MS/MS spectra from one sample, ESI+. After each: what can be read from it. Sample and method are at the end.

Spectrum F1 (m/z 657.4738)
strong (>30%): 117.091 [C6H13O2+] 175.132 [C9H19O3+] 165.090 [C10H13O2+] 357.277 [C24H37O2+]
medium (5-30%): 341.124 369.192 233.173 [C12H25O4+] 247.081 [C10H15O7+] 227.126 [C12H19O4+] 115.075 [C6H11O2+] 425.339 341.199 [C18H29O6+] 213.970 443.345 397.223 342.132 619.219 469.243
-> Tentative composition C33H69O12+. The call may need more than this one scan. Observed at 357 s.
Ranked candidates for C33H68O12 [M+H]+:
- PPG (11), CC(O)COC(C)COC(C)COC(C)COC(C)COC(C)COC(C)COC(C)COC(C)COC(C)COC(C)CO: 0.45
- none of these: 0.55

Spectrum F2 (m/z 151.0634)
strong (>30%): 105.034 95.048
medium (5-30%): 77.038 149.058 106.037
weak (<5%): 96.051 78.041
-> Ion C6H7N4O+, likely [M+H]+ of C6H6N4O; structure open. This scan alone may not settle the call. Observed at 360 s.

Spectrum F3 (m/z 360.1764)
strong (>30%): 149.058 [C9H9O2+] 105.032 [C7H5O+]
medium (5-30%): 150.061
weak (<5%): 106.036
-> Tentative composition C20H26NO5+. This scan alone may not settle the call. Observed at 363 s.

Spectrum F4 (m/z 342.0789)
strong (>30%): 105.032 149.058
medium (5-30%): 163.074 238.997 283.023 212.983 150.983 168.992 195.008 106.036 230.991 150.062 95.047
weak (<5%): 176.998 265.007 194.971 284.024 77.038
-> Likely calcium adduct ion: CaC17H19N2OCl+. Observed at 364 s.

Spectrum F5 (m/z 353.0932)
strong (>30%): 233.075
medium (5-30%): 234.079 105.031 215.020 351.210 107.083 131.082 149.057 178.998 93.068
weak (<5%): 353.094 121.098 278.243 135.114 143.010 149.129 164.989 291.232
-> Candidate ion formulas, none certain: C14H17N4O5S+ (81% of fragment height). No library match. Observed at 372 s.

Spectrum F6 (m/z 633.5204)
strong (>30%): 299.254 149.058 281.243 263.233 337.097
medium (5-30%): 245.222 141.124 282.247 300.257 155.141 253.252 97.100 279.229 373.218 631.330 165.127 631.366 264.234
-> By mass alone: 97.100 C7H13+. No formula scored well. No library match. Observed at 374 s.

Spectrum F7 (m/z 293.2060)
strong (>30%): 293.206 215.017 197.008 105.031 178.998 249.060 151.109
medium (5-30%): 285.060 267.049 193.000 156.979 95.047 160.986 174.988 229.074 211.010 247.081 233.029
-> Tentative composition C16H30NaO3+. This scan alone may not settle the call. Much of the strong signal is not assigned to this ion. Observed at 377 s.

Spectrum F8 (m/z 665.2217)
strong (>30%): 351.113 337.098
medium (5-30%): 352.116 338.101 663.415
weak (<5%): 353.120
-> Candidate ion formulas, none certain: C33H38NaO13+ (91% of fragment height). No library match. Observed at 383 s.

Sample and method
Organism: Homo sapiens
Mass spectrometer: maXis
Preparation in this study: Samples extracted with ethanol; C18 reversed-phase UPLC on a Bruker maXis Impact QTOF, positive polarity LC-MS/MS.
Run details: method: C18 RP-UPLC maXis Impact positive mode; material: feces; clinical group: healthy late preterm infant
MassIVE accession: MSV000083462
